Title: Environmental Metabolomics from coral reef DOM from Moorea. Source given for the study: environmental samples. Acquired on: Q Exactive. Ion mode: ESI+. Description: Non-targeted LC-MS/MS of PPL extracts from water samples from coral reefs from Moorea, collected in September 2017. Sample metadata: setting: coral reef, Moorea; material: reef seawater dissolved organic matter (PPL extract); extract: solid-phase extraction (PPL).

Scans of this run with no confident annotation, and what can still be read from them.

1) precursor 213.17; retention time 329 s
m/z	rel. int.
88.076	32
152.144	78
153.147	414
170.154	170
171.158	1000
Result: By mass alone: 170.154 C10H20NO+.

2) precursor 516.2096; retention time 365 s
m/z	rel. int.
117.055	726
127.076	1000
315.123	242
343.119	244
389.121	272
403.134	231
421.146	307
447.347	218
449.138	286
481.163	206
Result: By mass alone: 127.076 C7H11O2+, 117.055 C5H9O3+.

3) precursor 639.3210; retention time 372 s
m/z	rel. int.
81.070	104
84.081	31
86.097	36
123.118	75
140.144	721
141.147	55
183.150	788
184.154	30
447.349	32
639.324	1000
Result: By mass alone: 140.144 C9H18N+, 81.070 C6H9+.

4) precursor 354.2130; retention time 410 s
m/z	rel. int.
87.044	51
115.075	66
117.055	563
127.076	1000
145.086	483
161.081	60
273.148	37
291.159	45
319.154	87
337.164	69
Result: By mass alone: 161.081 C7H13O4+, 145.086 C7H13O3+, 127.076 C7H11O2+, 117.055 C5H9O3+, 115.075 C6H11O2+, 87.044 C4H7O2+.

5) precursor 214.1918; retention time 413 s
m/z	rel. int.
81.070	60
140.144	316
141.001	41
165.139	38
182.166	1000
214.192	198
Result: By mass alone: 140.144 C9H18N+, 81.070 C6H9+.

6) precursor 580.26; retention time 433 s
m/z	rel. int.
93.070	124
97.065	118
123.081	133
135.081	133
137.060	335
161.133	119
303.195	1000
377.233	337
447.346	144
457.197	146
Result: By mass alone: 161.133 C12H17+, 137.060 C8H9O2+, 135.081 C9H11O+, 123.081 C8H11O+, 97.065 C6H9O+, 93.070 C7H9+.

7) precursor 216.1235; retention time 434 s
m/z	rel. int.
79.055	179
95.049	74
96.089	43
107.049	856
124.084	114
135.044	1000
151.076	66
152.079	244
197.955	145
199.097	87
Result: By mass alone: 95.049 C6H7O+, 79.055 C6H7+.

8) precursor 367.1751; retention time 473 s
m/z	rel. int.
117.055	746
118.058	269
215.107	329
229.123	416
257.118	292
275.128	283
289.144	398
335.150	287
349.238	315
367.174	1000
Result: By mass alone: 117.055 C5H9O3+.

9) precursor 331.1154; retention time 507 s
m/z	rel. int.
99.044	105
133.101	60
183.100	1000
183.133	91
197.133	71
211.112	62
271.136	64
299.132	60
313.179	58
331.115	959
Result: By mass alone: 133.101 C10H13+, 99.044 C5H7O2+.

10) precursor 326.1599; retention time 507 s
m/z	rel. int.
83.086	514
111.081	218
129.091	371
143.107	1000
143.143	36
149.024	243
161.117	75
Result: By mass alone: 161.117 C8H17O3+, 143.107 C8H15O2+, 129.091 C7H13O2+, 111.081 C7H11O+, 83.086 C6H11+.

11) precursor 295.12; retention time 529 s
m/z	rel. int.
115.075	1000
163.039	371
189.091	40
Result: By mass alone: 115.075 C6H11O2+.

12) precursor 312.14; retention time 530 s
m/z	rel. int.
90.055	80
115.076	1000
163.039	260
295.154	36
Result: By mass alone: 115.076 C6H11O2+, 90.055 C3H8NO2+.

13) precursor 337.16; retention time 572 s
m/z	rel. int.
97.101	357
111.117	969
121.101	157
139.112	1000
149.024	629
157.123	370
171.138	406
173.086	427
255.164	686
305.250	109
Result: By mass alone: 171.138 C10H19O2+, 157.123 C9H17O2+, 139.112 C9H15O+, 121.101 C9H13+, 111.117 C8H15+, 97.101 C7H13+.

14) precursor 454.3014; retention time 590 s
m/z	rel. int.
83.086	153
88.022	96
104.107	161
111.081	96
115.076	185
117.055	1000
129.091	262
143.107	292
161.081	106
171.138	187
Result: By mass alone: 171.138 C10H19O2+, 161.081 C7H13O4+, 143.107 C8H15O2+, 129.091 C7H13O2+, 117.055 C5H9O3+, 115.076 C6H11O2+, 111.081 C7H11O+, 104.107 C5H14NO+, 83.086 C6H11+.

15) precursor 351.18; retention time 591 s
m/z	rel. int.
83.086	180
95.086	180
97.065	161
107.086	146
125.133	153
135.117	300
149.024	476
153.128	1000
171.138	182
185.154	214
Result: By mass alone: 171.138 C10H19O2+, 153.128 C10H17O+, 135.117 C10H15+, 125.133 C9H17+, 107.086 C8H11+, 97.065 C6H9O+, 95.086 C7H11+, 83.086 C6H11+.

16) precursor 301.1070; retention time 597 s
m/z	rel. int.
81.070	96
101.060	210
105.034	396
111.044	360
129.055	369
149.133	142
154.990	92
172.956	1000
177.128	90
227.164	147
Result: By mass alone: 129.055 C6H9O3+, 111.044 C6H7O2+, 101.060 C5H9O2+, 81.070 C6H9+.

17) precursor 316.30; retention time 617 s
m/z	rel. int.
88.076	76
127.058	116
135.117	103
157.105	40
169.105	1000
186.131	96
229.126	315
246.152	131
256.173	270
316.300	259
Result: By mass alone: 135.117 C10H15+, 88.076 C4H10NO+.

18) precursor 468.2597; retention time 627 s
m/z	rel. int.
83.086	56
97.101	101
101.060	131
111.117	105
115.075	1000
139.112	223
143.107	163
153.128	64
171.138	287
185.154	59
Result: By mass alone: 171.138 C10H19O2+, 153.128 C10H17O+, 143.107 C8H15O2+, 139.112 C9H15O+, 115.075 C6H11O2+, 111.117 C8H15+, 101.060 C5H9O2+, 97.101 C7H13+, 83.086 C6H11+.

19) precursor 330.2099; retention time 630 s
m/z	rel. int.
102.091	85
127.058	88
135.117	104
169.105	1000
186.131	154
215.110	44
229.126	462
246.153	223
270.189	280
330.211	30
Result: By mass alone: 135.117 C10H15+, 102.091 C5H12NO+.

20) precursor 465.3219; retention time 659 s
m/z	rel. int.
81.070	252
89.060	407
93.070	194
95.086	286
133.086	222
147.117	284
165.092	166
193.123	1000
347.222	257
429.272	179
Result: By mass alone: 165.092 C10H13O2+, 147.117 C11H15+, 133.086 C6H13O3+, 95.086 C7H11+, 93.070 C7H9+, 89.060 C4H9O2+, 81.070 C6H9+.

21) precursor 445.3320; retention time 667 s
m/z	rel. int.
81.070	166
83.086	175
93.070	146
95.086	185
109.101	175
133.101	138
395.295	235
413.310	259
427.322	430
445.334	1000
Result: By mass alone: 133.101 C10H13+, 109.101 C8H13+, 95.086 C7H11+, 93.070 C7H9+, 83.086 C6H11+, 81.070 C6H9+.

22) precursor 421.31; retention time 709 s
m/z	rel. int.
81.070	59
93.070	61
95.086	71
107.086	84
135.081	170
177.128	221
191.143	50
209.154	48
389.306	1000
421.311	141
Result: By mass alone: 135.081 C9H11O+, 107.086 C8H11+, 95.086 C7H11+, 93.070 C7H9+, 81.070 C6H9+.
